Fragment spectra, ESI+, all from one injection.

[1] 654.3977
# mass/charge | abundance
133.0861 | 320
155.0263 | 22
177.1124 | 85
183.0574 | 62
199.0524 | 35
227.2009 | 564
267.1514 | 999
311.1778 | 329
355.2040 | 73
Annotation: Tentative formulas, best first: C31H61NO11P+ (100% of fragment height). If C31H61NO11P+: assigned ions: 355.2040 C19H32O4P+, 311.1778 C17H28O3P+, 227.2009 C14H27O2+, 177.1124 C8H17O4+, 133.0861 C6H13O3+. tR 374 s.

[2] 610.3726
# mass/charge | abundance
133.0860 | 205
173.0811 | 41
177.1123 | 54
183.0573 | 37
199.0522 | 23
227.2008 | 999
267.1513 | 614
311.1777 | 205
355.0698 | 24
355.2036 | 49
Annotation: Tentative formulas, best first: C29H57NO10P+ (92% of fragment height). Low-mass fragments fit 133.0860 C6H13O3+. tR 382 s.

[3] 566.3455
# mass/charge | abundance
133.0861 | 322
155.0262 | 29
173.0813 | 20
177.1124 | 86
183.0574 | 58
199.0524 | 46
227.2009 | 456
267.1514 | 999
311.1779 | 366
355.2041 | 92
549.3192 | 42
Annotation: Tentative formulas, best first: C27H53NO9P+ (91% of fragment height). The first would be C27H52NO9P as [M+H]+. If C27H53NO9P+: assigned ions: 549.3192 C27H50O9P+, 311.1779 C17H28O3P+, 227.2009 C14H27O2+, 199.0524 C9H12O3P+, 177.1124 C8H17O4+, 133.0861 C6H13O3+. tR 385 s.

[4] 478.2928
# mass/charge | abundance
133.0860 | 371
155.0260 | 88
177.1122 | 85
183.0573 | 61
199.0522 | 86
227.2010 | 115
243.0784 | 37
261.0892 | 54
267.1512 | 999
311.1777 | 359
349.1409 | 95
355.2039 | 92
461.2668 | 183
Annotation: Ion formula probably C24H45ClNO6+. Much of the strong signal is not assigned to this ion. tR 397 s.

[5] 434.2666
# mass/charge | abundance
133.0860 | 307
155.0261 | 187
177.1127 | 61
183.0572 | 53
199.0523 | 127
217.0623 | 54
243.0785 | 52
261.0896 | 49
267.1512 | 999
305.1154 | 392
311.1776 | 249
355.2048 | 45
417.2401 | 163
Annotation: C22H41ClNO5+; most likely C22H37ClO5 as [M+NH4]+. No structure assigned. tR 404 s.

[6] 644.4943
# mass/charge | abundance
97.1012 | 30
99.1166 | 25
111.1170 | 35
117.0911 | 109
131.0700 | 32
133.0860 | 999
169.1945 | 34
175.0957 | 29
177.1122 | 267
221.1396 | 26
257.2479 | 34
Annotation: [M+NH4]+ of C32H66O11; a weak lead is CCCCCCCCCCCCOCCOCCOCCOCCOCCOCCOCCOCCOCCOCCO or something close to it. Likely class: Organooxygen compounds. tR 431 s.
Peaks:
  117.0911: C6H13O2+
  133.0860: C6H13O3+
  177.1122: C8H17O4+
Ranked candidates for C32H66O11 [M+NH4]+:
  CCCCCCCCCCCCOCCOCCOCCOCCOCCOCCOCCOCCOCCOCCO: 0.70
  something else: 0.30

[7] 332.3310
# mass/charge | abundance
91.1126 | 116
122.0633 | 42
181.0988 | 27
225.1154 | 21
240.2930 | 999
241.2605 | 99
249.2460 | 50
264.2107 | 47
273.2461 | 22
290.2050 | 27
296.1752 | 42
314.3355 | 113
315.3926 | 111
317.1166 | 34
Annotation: Ion formula C23H42N+; adduct and structure open. This scan alone may not settle the call. tR 442 s.

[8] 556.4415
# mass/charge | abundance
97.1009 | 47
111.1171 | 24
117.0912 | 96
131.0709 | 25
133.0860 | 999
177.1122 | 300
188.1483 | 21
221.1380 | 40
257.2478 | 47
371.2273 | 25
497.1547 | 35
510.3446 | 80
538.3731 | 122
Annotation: [M+NH4]+ of C28H58O9; a weak lead is Octaethylene glycol monododecyl ether, CCCCCCCCCCCCOCCOCCOCCOCCOCCOCCOCCOCCO or something close to it. Likely class: Organooxygen compounds. tR 444 s.
Peaks:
  97.1009: C7H13+
  117.0912: C6H13O2+
  133.0860: C6H13O3+
  177.1122: C8H17O4+
  221.1380: C10H21O5+
  257.2478: C16H33O2+
Ranked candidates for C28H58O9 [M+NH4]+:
  Octaethylene glycol monododecyl ether, CCCCCCCCCCCCOCCOCCOCCOCCOCCOCCOCCOCCO: 0.69
  something else: 0.31

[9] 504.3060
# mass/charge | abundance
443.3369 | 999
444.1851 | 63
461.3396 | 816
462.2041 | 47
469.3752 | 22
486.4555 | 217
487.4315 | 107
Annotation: Ion formula C23H48NNaO7P+; adduct and structure open. This scan alone may not settle the call. Much of the strong signal is not assigned to this ion. tR 588 s.

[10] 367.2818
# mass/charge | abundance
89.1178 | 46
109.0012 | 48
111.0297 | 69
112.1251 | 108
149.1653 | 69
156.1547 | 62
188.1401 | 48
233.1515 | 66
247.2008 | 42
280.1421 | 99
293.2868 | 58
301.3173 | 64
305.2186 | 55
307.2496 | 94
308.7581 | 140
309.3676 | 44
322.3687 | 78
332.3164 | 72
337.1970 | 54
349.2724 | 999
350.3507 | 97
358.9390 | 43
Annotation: Ion formula probably C20H40NaO4+. This ion alone may not settle the call. tR 646 s.
Peaks:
  349.2724: C20H38NaO3+ loss of H2O

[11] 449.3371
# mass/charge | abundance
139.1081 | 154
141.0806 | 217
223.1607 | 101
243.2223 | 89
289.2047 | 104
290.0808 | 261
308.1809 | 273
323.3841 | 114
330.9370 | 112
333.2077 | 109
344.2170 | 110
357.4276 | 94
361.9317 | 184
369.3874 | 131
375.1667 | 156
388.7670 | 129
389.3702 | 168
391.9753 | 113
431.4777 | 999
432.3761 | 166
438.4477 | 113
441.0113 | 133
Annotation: Ion formula probably C26H45N2O4+. This scan alone may not settle the call. Much of the strong signal is not assigned to this ion. tR 765 s.

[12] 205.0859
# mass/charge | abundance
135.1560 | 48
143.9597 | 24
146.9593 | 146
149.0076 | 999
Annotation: Ion formula probably C12H13O3+. Much of the strong signal is not assigned to this ion. tR 833 s.

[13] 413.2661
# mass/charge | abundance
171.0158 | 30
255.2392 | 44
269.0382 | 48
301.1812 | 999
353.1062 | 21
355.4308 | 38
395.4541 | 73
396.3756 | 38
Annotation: Ion formula probably C24H38NaO4+. tR 887 s.

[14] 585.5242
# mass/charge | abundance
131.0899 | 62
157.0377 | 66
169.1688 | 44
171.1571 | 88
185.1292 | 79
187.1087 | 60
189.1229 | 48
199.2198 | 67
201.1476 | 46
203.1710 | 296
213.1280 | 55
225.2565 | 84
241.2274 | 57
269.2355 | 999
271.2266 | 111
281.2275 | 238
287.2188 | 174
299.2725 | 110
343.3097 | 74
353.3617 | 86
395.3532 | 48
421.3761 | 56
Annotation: Ion formula probably C39H69O3+. This scan alone may not settle the call. Much of the strong signal is not assigned to this ion. tR 1005 s.

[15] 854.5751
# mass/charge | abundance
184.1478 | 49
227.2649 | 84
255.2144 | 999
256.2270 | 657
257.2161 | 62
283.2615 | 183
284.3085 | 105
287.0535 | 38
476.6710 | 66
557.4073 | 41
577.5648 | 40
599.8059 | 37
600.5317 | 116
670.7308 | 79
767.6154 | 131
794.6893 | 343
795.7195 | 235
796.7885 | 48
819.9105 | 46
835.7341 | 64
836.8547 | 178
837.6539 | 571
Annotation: Ion formula probably C43H85NO13P+. Much of the strong signal is not assigned to this ion. tR 1037 s.

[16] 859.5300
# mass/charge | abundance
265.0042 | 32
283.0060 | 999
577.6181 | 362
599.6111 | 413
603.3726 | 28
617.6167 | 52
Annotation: Tentatively the lipid PI 34:1 (C43H81O13P, [M+Na]+). tR 1039 s.

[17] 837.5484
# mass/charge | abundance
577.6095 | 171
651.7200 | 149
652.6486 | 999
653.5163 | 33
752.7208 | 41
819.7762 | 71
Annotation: Ion formula probably C46H79NO10P+. The selected precursor is its M+1 isotope peak. tR 1040 s.

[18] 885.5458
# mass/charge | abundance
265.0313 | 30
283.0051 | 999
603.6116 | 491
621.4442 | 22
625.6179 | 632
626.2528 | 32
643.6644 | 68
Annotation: Ion formula probably C45H83NaO13P+. This scan alone may not settle the call. tR 1044 s.

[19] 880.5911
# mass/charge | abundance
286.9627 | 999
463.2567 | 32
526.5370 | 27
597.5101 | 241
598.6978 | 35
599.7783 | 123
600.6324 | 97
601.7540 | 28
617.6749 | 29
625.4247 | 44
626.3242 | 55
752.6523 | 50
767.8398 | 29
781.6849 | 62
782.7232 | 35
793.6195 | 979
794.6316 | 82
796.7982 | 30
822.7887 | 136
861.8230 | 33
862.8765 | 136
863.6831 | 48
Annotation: Ion formula probably C45H87NO13P+. tR 1045 s.

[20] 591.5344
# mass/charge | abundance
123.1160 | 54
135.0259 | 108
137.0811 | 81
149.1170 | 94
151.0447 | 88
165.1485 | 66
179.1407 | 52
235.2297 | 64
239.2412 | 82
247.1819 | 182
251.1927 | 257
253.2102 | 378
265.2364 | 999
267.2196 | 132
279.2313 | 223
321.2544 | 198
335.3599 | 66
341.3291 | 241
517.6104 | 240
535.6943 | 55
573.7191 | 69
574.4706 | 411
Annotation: Ion formula probably C38H71O4+. Much of the strong signal is not assigned to this ion. tR 1094 s.

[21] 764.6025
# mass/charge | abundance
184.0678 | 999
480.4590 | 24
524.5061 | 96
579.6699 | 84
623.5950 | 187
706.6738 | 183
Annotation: Ion formula probably C45H82NO8+. Much of the strong signal is not assigned to this ion. tR 1129 s.

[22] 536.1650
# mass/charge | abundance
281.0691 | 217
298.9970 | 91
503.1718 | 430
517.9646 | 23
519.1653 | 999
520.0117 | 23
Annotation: Likely siloxane background ion. This scan alone may not settle the call. tR 1148 s.

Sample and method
Source: Homo sapiens
Instrument: LTQ Orbitrap Velos
Strain: HEK293T cell line
Method: positive ion mode lipidomics, LC-MS/MS
Genotype: ZIKV NS4B expression
Material: cultured cells (lipid extract)
Study: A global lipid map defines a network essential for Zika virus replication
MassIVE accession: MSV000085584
